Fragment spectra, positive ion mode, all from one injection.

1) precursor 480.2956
57.0704 10% (C4H9+)
74.0971 100% (C4H12N+)
137.0946 4%
218.2775 29%
303.3174 4%
477.2739 4%
477.3538 4%
What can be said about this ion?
Tentative composition C26H42NO7+. This ion alone may not settle the call. (p = 0.72). Observed at 492 s.

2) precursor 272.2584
53.0030 1%
57.0706 15% (C4H9+)
58.0658 34% (C3H8N+)
71.0862 9% (C5H11+)
85.1015 3% (C6H13+ (C10H21NO2 lost))
104.0710 41% (C4H10NO2+ (C12H24 lost))
217.8415 5%
272.2583 100% (C16H34NO2+ precursor)
Which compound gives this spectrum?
Likely 2-(Dodecyldimethylammonio)acetate, CCCCCCCCCCCC[N+](C)(C)CC(=O)[O-] or a close isomer (C16H33NO2, [M+H]+). (p = 0.82). Observed at 485 s.
Possible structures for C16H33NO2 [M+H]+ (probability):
  82% 2-(Dodecyldimethylammonio)acetate, CCCCCCCCCCCC[N+](C)(C)CC(=O)[O-]
  18% something else

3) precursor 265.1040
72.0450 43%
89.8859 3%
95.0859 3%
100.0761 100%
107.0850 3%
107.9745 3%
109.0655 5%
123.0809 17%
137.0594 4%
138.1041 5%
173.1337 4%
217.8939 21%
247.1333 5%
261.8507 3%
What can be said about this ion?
Ranked ion formulas (unconfirmed): C10H21N2O2S2+, score 0.49. Small ions: 123.0809 C8H11O+, 100.0761 C5H10NO+, 72.0450 C3H6NO+. Observed at 481 s.

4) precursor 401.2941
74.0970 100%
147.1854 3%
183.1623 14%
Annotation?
Ranked ion formulas (unconfirmed): C28H37N2+, score 0.09. Small ions: 74.0970 C4H12N+. Observed at 482 s.

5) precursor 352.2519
57.0705 7% (C4H9+)
71.0860 3% (C5H11+)
74.0972 12% (C4H12N+)
84.0816 13% (C5H10N+)
166.0525 9%
166.1812 2%
184.0641 23% (C5H14NO4S+ (C12H24 lost))
214.2540 2% (C14H32N+ (C3H6O4S lost))
217.8650 10%
217.8912 4%
219.2726 2%
303.3366 3%
317.0245 2%
352.2517 100% (C17H38NO4S+ precursor)
Annotation?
The ion is C17H38NO4S+. (p = 0.99). Observed at 488 s.
Possible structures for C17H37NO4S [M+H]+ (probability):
  30% dodecyl-(2-hydroxy-3-sulfopropyl)-dimethylazanium, CCCCCCCCCCCC[N+](C)(C)CC(O)CS(=O)(=O)[O-]
  70% something else

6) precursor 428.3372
57.0705 11% (C4H9+)
74.0971 100% (C4H12N+)
97.9838 4%
218.0094 11%
218.0348 14%
303.3372 6%
Annotation?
Tentative composition C24H46NO5+. (p = 0.61). Observed at 481 s.

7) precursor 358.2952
57.0706 9% (C4H9+)
74.0970 100% (C4H12N+)
98.9496 4%
110.0968 7% (C7H12N+)
184.7853 5%
217.0244 38%
303.3120 6%
348.7864 6%
Best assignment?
Tentative composition C20H40NO4+. (p = 0.69). Observed at 486 s.

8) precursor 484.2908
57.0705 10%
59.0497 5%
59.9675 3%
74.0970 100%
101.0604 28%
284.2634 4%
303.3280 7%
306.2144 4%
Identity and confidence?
Ranked ion formulas (unconfirmed): C25H42NO8+, score 0.41. Small ions: 74.0970 C4H12N+, 59.0497 C3H7O+. Observed at 480 s.

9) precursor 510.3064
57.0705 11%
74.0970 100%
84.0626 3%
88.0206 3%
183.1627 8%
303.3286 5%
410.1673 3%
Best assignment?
Ranked ion formulas (unconfirmed): C27H44NO8+, score 0.30. Small ions: 74.0970 C4H12N+. Observed at 485 s.

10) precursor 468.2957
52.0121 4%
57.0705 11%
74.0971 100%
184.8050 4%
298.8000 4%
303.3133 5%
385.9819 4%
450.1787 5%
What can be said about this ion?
Ranked ion formulas (unconfirmed): C25H42NO7+, score 0.52. Small ions: 74.0971 C4H12N+, 57.0705 C4H9+. Observed at 481 s.

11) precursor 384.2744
57.0705 13% (C4H9+)
74.0970 100% (C4H12N+)
80.9480 7%
166.7931 6%
303.3415 5%
What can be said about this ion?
Tentative composition C21H38NO5+. (p = 0.81). Observed at 483 s.

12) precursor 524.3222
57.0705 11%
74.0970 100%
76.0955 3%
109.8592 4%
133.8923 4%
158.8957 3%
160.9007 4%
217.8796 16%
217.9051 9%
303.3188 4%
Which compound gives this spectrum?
Ranked ion formulas (unconfirmed): C28H46NO8+, score 0.14. Small ions: 74.0970 C4H12N+. Observed at 489 s.

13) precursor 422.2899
57.0705 11% (C4H9+)
62.9524 4%
74.0971 100% (C4H12N+)
93.8684 5%
121.0493 4%
161.8497 5%
201.0870 4%
303.3470 6%
341.8441 4%
What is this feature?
Tentative composition C24H40NO5+. A better scan would help confirm this. (p = 0.75). Observed at 492 s.

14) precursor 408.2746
57.0705 11% (C4H9+)
58.9911 4%
63.0720 4%
74.0970 100% (C4H12N+)
90.0448 4%
117.8510 5%
165.1190 4%
219.0850 9%
219.1109 10%
294.8077 4%
354.0075 4%
Which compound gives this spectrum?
Tentative composition C23H38NO5+. A better scan would help confirm this. (p = 0.77). Observed at 488 s.

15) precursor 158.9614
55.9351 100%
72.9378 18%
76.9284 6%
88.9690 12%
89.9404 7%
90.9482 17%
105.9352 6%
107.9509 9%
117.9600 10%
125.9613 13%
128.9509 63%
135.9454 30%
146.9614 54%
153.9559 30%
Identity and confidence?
Likely inorganic or metal-containing ion. (p = 0.80). Observed at 490 s.

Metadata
Source given for the study: environmental samples
Instrument: Q Exactive
Study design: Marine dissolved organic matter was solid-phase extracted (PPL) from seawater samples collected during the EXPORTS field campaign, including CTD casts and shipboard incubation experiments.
Setting: shipboard incubation experiment
Material: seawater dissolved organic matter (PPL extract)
Method: LC-MS/MS positive mode, Q Exactive
Data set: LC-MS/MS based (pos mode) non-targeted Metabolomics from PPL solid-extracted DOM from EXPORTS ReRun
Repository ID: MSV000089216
